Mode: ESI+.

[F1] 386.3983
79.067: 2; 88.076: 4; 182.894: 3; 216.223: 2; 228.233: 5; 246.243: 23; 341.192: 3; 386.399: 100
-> The ion is C24H52NO2+. Observed at 614 s.
Structure candidates, most likely first: didecyl-bis(2-hydroxyethyl)azanium, CCCCCCCCCC[N+](CCO)(CCO)CCCCCCCCCC as [M]+ (0.26) | Bis-(2-decyloxy-ethyl)-amine, CCCCCCCCCCOCCNCCOCCCCCCCCCC as [M+H]+ (0.07) | other (0.67)
Peak formulas, by exact mass: 88.076 = C4H10NO+ | 228.233 = C14H30NO+ | 246.243 = C14H32NO2+ | 386.399 = precursor

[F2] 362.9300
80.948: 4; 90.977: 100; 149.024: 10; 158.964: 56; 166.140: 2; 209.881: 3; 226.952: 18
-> Probably not a sample metabolite as such: salt cluster ion, C2H9O10SNa6+. Observed at 557 s.

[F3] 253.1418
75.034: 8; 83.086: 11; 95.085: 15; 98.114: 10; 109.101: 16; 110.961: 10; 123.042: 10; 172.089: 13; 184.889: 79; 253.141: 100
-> Tentative composition C12H22NaO4+. A better scan would help confirm this. Observed at 587 s.

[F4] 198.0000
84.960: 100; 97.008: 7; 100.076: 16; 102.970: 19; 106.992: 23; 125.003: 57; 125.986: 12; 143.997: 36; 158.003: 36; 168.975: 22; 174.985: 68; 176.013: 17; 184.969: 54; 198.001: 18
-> Likely metal adduct ion. Observed at 45 s.

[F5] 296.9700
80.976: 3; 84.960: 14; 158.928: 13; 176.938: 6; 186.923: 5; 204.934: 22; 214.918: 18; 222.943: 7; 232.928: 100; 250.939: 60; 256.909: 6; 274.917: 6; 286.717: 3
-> Likely inorganic or metal-containing ion. Observed at 84 s.

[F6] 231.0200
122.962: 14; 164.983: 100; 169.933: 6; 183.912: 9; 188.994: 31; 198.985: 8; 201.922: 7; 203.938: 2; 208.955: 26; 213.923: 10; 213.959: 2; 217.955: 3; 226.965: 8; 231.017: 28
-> Likely inorganic or metal-containing ion. Observed at 51 s.

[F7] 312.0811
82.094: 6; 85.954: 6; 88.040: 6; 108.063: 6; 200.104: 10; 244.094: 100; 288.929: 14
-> Tentative formulas, best first: C8H20NNaO8P+ 0.11. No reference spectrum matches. Observed at 52 s.

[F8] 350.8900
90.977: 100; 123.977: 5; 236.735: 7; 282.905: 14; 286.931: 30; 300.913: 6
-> Likely inorganic or metal-containing ion. Observed at 209 s.

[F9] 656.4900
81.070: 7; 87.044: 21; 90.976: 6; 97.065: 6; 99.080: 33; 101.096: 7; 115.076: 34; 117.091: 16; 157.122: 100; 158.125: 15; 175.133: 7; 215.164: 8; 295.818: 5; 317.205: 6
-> C33H70NO11+; most likely C33H66O11 as [M+NH4]+. No structure assigned. Likely class: Organooxygen compounds. Observed at 626 s.
Structure candidates for C33H66O11 [M+NH4]+, most likely first: C=CCOCC(C)OCC(C)OCC(C)OCC(C)OCC(C)OCC(C)OCC(C)OCC(C)OCC(C)OCC(C)O (in silico) (0.15) | C=CCOC(C)COC(C)COC(C)COC(C)COC(C)COC(C)COC(C)COC(C)COC(C)COC(C)CO (in silico) (0.05) | other (0.80)
Peak formulas, by exact mass: 81.070 = C6H9+ | 87.044 = C4H7O2+ | 97.065 = C6H9O+ | 99.080 = C6H11O+ | 101.096 = C6H13O+ | 115.076 = C6H11O2+ | 117.091 = C6H13O2+ | 157.122 = C9H17O2+ | 175.133 = C9H19O3+ | 215.164 = C12H23O3+

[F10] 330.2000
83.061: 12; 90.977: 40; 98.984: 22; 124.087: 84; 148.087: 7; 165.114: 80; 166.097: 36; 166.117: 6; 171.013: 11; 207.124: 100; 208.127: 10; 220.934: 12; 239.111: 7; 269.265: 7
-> Formula: undetermined. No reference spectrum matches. Observed at 575 s.

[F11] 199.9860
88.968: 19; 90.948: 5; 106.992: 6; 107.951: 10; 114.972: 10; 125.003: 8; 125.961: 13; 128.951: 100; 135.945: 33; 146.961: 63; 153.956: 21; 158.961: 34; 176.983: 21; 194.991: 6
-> Likely inorganic or metal-containing ion. Observed at 197 s.

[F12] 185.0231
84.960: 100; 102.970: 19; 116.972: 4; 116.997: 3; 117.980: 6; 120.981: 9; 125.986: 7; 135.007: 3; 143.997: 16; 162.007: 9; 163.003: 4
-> Probably not a sample metabolite as such: calcium adduct ion, CaC5H9N2O3+. Observed at 219 s.

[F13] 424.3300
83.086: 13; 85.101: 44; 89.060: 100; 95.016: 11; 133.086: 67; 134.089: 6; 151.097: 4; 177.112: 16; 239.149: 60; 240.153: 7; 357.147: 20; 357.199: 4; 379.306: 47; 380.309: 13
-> Tentative composition C21H46NO7+. Observed at 636 s.
Structure candidates for C21H42O7 [M+NH4]+, most likely first: CCCCCCCCCCOCCOCCOCCOCCOCCOC=O (in silico) (0.13) | other (0.87)
Peak formulas, by exact mass: 83.086 = C6H11+ | 85.101 = C6H13+ | 89.060 = C4H9O2+ | 133.086 = C6H13O3+ | 151.097 = C6H15O4+ | 177.112 = C8H17O4+ | 239.149 = C10H23O6+ | 379.306 = C20H43O6+ (CH3NO lost)

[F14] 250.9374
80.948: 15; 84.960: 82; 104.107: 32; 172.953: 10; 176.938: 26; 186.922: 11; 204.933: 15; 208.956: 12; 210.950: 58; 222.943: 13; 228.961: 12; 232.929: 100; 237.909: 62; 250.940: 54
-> Likely inorganic or metal-containing ion. Observed at 45 s.

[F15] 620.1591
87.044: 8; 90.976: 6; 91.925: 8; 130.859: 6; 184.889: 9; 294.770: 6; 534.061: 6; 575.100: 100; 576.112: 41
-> Mass differences fit C2H7N to 575.100. Tentative formulas, best first: C28H30NO15+ 0.23. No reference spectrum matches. Observed at 646 s.

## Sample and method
MS platform: Q Exactive
Method: positive mode
Run type: blank
Dataset: Marine DOM Hawaii K-Bay Survey
MassIVE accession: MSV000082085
